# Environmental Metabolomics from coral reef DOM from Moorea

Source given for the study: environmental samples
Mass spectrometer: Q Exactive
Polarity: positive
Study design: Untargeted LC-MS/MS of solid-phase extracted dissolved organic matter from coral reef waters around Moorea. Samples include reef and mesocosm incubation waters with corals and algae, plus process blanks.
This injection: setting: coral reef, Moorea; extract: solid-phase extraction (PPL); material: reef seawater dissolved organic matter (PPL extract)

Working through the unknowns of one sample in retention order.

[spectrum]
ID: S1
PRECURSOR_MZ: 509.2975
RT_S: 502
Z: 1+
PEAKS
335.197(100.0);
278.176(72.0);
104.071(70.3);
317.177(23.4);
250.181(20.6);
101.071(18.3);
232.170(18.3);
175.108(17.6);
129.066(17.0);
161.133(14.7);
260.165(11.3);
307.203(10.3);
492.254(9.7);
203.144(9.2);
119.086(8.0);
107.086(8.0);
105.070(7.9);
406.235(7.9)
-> Fragments with one fitting formula: 161.133 C12H17+, 129.066 C5H9N2O2+, 119.086 C9H11+, 107.086 C8H11+, 105.070 C8H9+, 104.071 C4H10NO2+, 101.071 C4H9N2O+.

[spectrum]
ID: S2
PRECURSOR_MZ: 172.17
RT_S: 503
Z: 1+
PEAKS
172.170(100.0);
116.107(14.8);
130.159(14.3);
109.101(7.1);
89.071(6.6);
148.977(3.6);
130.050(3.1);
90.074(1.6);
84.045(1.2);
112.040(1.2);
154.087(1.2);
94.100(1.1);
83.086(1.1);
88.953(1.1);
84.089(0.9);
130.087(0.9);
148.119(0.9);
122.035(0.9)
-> Fragments with one fitting formula: 130.159 C8H20N+, 116.107 C6H14NO+, 83.086 C6H11+.

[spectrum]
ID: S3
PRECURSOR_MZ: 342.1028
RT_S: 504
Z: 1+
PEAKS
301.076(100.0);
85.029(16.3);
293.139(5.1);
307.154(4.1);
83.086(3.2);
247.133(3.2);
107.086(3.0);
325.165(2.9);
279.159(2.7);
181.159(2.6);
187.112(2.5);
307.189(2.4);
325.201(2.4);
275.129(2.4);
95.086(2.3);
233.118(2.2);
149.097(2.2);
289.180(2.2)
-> Fragments with one fitting formula: 85.029 C4H5O2+.

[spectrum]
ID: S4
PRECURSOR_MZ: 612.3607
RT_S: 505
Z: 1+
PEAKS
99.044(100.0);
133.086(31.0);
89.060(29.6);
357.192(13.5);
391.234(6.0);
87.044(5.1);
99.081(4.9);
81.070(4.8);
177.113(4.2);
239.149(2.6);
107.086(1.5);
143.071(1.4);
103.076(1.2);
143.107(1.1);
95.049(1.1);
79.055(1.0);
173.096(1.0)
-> Fragments with one fitting formula: 133.086 C6H13O3+, 99.044 C5H7O2+, 89.060 C4H9O2+, 87.044 C4H7O2+.

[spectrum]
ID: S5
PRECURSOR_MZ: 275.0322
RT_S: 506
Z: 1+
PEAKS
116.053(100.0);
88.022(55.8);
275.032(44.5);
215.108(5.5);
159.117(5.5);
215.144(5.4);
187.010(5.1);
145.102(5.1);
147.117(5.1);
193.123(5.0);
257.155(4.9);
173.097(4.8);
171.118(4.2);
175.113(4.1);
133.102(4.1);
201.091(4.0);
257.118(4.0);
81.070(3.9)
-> No confident match or formula.

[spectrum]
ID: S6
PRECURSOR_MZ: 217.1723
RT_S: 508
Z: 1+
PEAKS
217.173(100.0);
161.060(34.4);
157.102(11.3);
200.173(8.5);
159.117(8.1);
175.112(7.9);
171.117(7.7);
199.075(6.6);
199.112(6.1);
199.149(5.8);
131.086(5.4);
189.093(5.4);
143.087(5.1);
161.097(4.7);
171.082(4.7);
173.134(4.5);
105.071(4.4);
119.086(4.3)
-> Fragments with one fitting formula: 157.102 C12H13+, 131.086 C10H11+, 119.086 C9H11+, 105.071 C8H9+.

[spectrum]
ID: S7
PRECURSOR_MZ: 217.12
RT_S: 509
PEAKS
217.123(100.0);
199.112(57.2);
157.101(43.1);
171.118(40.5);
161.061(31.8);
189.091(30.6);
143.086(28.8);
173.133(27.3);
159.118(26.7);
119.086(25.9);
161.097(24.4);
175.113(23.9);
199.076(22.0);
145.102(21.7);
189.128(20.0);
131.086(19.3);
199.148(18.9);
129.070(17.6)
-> Fragments with one fitting formula: 145.102 C11H13+, 143.086 C11H11+, 119.086 C9H11+.

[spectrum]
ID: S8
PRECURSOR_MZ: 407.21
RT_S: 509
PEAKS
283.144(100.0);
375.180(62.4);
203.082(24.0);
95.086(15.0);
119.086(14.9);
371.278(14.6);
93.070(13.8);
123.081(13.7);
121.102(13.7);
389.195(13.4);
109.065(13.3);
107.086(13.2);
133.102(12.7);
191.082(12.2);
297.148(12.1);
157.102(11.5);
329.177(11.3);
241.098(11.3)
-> Fragments with one fitting formula: 157.102 C12H13+, 133.102 C10H13+, 123.081 C8H11O+, 121.102 C9H13+, 119.086 C9H11+, 109.065 C7H9O+, 107.086 C8H11+, 95.086 C7H11+, 93.070 C7H9+.

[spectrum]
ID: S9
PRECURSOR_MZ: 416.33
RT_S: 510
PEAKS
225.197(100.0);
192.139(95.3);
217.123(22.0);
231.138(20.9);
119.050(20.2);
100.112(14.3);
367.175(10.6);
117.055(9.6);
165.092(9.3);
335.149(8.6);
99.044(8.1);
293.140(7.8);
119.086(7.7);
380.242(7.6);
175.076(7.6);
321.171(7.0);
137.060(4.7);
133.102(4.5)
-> Fragments with one fitting formula: 165.092 C10H13O2+, 119.086 C9H11+, 117.055 C5H9O3+, 100.112 C6H14N+, 99.044 C5H7O2+.

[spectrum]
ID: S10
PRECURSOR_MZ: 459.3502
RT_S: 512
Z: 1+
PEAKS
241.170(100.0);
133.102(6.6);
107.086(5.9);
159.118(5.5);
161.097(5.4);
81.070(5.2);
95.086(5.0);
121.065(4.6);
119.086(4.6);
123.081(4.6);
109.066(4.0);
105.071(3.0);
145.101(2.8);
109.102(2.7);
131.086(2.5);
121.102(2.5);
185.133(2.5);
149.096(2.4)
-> Fragments with one fitting formula: 159.118 C12H15+, 133.102 C10H13+, 107.086 C8H11+, 95.086 C7H11+, 81.070 C6H9+.

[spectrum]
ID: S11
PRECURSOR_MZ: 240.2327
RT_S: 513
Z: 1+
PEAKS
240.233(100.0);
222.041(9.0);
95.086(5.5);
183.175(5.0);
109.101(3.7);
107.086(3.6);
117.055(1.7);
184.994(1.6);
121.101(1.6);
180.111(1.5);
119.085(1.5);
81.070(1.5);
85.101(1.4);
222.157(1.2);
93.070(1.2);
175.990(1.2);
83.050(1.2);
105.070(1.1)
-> Fragments with one fitting formula: 109.101 C8H13+, 95.086 C7H11+, 85.101 C6H13+, 83.050 C5H7O+, 81.070 C6H9+.

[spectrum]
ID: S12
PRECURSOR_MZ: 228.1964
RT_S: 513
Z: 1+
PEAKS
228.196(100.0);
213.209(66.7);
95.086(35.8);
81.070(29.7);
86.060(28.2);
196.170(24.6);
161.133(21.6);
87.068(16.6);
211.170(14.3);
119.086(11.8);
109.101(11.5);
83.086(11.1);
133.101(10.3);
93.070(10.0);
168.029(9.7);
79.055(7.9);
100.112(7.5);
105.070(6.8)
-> Fragments with one fitting formula: 109.101 C8H13+, 100.112 C6H14N+, 95.086 C7H11+, 86.060 C4H8NO+, 83.086 C6H11+, 81.070 C6H9+.

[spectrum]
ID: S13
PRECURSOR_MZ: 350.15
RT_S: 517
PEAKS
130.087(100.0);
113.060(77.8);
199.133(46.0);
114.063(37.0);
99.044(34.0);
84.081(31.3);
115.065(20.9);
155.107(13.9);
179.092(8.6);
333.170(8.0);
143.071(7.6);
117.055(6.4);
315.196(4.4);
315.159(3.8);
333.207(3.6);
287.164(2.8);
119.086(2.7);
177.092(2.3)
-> Fragments with one fitting formula: 155.107 C9H15O2+, 143.071 C7H11O3+, 130.087 C6H12NO2+, 117.055 C5H9O3+, 113.060 C6H9O2+, 99.044 C5H7O2+, 84.081 C5H10N+.

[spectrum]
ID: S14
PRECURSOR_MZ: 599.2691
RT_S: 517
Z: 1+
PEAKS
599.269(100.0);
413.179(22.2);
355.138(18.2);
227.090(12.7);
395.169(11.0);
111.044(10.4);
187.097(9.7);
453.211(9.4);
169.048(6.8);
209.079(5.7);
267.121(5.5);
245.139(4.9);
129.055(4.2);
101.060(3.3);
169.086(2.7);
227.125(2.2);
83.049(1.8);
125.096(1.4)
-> Fragments with one fitting formula: 129.055 C6H9O3+, 125.096 C8H13O+, 111.044 C6H7O2+, 101.060 C5H9O2+, 83.049 C5H7O+.

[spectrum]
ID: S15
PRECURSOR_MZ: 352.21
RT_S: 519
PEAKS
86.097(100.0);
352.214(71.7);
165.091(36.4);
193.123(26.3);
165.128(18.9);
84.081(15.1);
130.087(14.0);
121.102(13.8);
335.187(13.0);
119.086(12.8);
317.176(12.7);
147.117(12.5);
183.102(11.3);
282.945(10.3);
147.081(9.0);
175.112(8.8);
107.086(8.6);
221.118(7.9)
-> Fragments with one fitting formula: 165.128 C11H17O+, 147.117 C11H15+, 130.087 C6H12NO2+, 121.102 C9H13+, 119.086 C9H11+, 107.086 C8H11+, 86.097 C5H12N+, 84.081 C5H10N+.
